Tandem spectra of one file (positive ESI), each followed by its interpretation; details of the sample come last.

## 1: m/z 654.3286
strong (>30%): 581.2408 [C29H43O8P2+ loss of C4H11N] 637.3052 [C33H51O8P2+ loss of NH3]
medium (5-30%): 126.9452 149.9141 161.8757 324.0576 525.1833 568.9866 598.0974 625.2686
Result: Ion formula probably C33H54NO8P2+. This spectrum alone may not be enough to confirm it. Estimated probability 0.63. tR 23.1 min.
Possible structures for C33H50O8P2 [M+NH4]+ (probability): 0.30 CC(C)(C)c1ccc(OP2(=O)OCC3(CO2)COP(=O)(Oc2ccc(C(C)(C)C)cc2C(C)(C)C)OC3)c(C(C)(C)C)c1 | 0.70 not listed

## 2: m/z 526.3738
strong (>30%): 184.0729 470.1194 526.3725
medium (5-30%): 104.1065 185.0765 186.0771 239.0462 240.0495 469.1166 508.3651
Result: Ion formula probably C26H55NO7P+. The selected precursor is its M+2 isotope peak. tR 23.0 min.

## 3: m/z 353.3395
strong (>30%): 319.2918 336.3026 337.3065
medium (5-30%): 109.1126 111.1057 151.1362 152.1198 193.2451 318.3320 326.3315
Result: Ion formula probably C23H45O2+. A better scan would help confirm this. Much of the strong signal is not assigned to this ion. tR 22.7 min.

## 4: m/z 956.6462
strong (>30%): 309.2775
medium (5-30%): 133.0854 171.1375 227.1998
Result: Low-mass fragments fit 171.1375 C10H19O2+, 133.0854 C6H13O3+. tR 22.4 min.

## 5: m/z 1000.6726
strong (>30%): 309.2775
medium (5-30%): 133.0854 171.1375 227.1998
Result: Low-mass fragments fit 171.1375 C10H19O2+, 133.0854 C6H13O3+. tR 23.2 min.

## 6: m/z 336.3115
strong (>30%): 112.0613 224.1863 [C11H22N5+] 336.3110 [C19H38N5+ precursor]
Result: Tentatively CC(C)(C)CC(C)(C)Nc1ncnc(NC(C)(C)CC(C)(C)C)n1 (C19H37N5, [M+H]+). Class: Triazines. Estimated probability 0.53. tR 23.9 min.
Possible structures for C19H37N5 [M+H]+ (probability): 0.53 CC(C)(C)CC(C)(C)Nc1ncnc(NC(C)(C)CC(C)(C)C)n1 | 0.06 2-N,4-N-bis(2-ethylhexyl)-1,3,5-triazine-2,4-diamine, CCCCC(CC)CNc1ncnc(NCC(CC)CCCC)n1 | 0.04 CCC(C)(C)C(C)(C)Nc1ncnc(NC(C)(C)C(C)(C)CC)n1 | 0.37 not listed

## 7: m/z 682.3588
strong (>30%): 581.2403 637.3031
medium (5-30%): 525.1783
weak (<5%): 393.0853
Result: Neutral losses: C2H7N to 637.3031. Candidate ion formulas, none certain: C31H56NO15+ (score 0.35, explains 100%). tR 23.4 min.

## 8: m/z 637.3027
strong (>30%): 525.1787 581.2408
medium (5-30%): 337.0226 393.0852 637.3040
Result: Neutral losses: C4H8 to 581.2408. Candidate ion formulas, none certain: C29H49O15+ (score 0.82, explains 92%). The first would be C29H48O15 as [M+H]+. If C29H49O15+: fragments: 581.2408 C25H41O15+, 525.1787 C21H33O15+, 393.0852 C11H21O15+, 337.0226 C7H13O15+. tR 23.0 min.

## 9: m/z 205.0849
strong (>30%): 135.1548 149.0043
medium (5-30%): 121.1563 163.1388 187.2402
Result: Ion formula probably C12H13O3+. Much of the strong signal is not assigned to this ion. tR 23.7 min.

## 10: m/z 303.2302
strong (>30%): 201.1627 [C15H21+]
medium (5-30%): 149.0885 191.1179 219.1651 233.1943 285.2590
weak (<5%): 177.1362 217.2550
Result: Ion formula probably C20H31O2+. Estimated probability 0.80. tR 23.6 min.

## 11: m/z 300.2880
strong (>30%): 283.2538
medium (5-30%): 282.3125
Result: Composition C18H38NO2+; not identified further. Much of the strong signal is not assigned to this ion. tR 22.6 min.

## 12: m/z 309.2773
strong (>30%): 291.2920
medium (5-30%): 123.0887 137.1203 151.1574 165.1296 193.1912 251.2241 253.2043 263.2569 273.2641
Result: Composition C20H37O2+; not identified further. A better scan would help confirm this. Much of the strong signal is not assigned to this ion. tR 23.3 min.

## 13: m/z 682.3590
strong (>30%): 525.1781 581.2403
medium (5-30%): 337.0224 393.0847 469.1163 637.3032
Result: Neutral losses: C2H7N to 637.3032. Candidate ion formulas, none certain: C29H57NNaO15+ (score 0.17, explains 100%). tR 22.3 min.

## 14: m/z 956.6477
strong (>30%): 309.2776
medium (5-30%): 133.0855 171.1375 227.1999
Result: Low-mass fragments fit 171.1375 C10H19O2+, 133.0855 C6H13O3+. tR 23.4 min.

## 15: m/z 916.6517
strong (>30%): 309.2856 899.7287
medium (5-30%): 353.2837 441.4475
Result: Ion formula probably C46H94NO16+. A better scan would help confirm this. Much of the strong signal is not assigned to this ion. tR 23.9 min.

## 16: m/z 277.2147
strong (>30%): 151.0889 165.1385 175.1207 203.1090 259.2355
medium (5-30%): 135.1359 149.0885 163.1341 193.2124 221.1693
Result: Composition C18H29O2+; not identified further. A better scan would help confirm this. Much of the strong signal is not assigned to this ion. tR 22.3 min.

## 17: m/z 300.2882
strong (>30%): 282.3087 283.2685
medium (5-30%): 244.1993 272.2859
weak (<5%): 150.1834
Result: Ion formula probably C18H38NO2+. Much of the strong signal is not assigned to this ion. tR 23.7 min.

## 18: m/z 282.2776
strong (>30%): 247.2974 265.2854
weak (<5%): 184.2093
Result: Ion formula probably C18H36NO+. A better scan would help confirm this. Much of the strong signal is not assigned to this ion. tR 23.1 min.

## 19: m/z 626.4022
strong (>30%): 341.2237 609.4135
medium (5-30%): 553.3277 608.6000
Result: Composition C37H56NO7+; not identified further. A better scan would help confirm this. Much of the strong signal is not assigned to this ion. tR 22.4 min.

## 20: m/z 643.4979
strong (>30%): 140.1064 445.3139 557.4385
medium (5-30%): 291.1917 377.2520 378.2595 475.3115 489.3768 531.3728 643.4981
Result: Low-mass fragments fit 140.1064 C8H14NO+. Candidate ion formulas, none certain: C34H67N4O7+ (score 0.29, explains 97%). tR 23.5 min.

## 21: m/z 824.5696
strong (>30%): 171.1376 [C10H19O2+] 227.2000 [C14H27O2+] 309.2777 [C20H37O2+]
Result: Ion formula probably C42H82NO14+. Estimated probability 0.70. tR 23.7 min.
Possible structures for C42H78O14 [M+NH4]+ (probability): 0.16 CCCCCCCCC=CCCCCCCCC(=O)OCCOCCOCCOCCOCCOCCOCCOCCOCCOC(=O)CCCCC(=O)O (in silico) | 0.84 not listed

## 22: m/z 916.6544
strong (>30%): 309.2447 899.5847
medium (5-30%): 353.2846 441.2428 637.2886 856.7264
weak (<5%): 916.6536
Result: Ion formula probably C46H94NO16+. A better scan would help confirm this. Much of the strong signal is not assigned to this ion. tR 22.8 min.

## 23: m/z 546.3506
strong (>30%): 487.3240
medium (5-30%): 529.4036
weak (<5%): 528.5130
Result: Composition C26H54NNaO7P+; not identified further. A better scan would help confirm this. Much of the strong signal is not assigned to this ion. tR 22.7 min.

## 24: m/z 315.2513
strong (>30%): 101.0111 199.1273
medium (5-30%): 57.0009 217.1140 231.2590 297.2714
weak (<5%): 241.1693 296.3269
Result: Composition C18H35O4+; not identified further. A better scan would help confirm this. Much of the strong signal is not assigned to this ion. tR 22.9 min.

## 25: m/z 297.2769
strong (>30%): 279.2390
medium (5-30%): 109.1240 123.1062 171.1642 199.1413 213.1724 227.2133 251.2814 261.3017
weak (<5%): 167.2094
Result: Composition C19H37O2+; not identified further. A better scan would help confirm this. Much of the strong signal is not assigned to this ion. tR 23.7 min.

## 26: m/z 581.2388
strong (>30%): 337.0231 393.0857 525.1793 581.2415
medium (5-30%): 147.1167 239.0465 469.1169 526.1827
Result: Low-mass fragments fit 147.1167 C11H15+. Candidate ion formulas, none certain: C23H42NaO15+ (score 0.42, explains 93%). tR 22.7 min.

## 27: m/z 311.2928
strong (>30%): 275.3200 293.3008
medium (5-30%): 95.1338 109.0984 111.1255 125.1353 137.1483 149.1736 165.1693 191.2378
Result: Ion formula probably C20H39O2+. Much of the strong signal is not assigned to this ion. tR 23.6 min.

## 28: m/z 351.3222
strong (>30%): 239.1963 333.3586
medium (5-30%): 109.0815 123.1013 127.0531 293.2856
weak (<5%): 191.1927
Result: Ion formula probably C23H43O2+. A better scan would help confirm this. tR 23.0 min.

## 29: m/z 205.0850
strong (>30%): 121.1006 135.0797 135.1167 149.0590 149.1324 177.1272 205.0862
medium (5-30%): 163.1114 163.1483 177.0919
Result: Composition C12H13O3+; not identified further. A better scan would help confirm this. tR 22.6 min.

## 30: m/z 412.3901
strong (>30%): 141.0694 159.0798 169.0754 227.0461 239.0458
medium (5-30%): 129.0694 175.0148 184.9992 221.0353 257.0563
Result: Low-mass fragments fit 141.0694 C11H9+, 129.0694 C10H9+. tR 23.7 min.

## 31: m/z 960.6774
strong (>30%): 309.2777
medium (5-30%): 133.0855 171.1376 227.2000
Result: Low-mass fragments fit 171.1376 C10H19O2+, 133.0855 C6H13O3+. tR 22.8 min.

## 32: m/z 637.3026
strong (>30%): 525.1790 [C25H35O8P2+] 581.2411 [C29H43O8P2+ loss of C4H8]
medium (5-30%): 337.0228 [C11H15O8P2+] 393.0854 [C15H23O8P2+] 637.3039 [C33H51O8P2+ precursor]
weak (<5%): 469.1165 [C21H27O8P2+]
Result: Ion formula probably C33H51O8P2+. This ion alone may not settle the call. Estimated probability 0.69. tR 24.1 min.

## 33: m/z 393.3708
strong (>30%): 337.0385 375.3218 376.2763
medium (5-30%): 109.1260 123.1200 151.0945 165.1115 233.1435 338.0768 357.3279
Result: Ion formula probably C26H49O2+. A better scan would help confirm this. Much of the strong signal is not assigned to this ion. tR 23.4 min.

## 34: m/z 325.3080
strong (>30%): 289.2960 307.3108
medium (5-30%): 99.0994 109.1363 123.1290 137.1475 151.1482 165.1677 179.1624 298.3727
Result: Composition C21H41O2+; not identified further. A better scan would help confirm this. Much of the strong signal is not assigned to this ion. tR 22.4 min.

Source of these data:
Sample origin: Homo sapiens
Instrument: LTQ Orbitrap Velos
Extract: MPLEx chloroform phase (lipids)
Material: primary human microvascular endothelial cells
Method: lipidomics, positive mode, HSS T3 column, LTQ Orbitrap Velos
Treatment: icMERS-CoV infection
Time: 0 h
Study: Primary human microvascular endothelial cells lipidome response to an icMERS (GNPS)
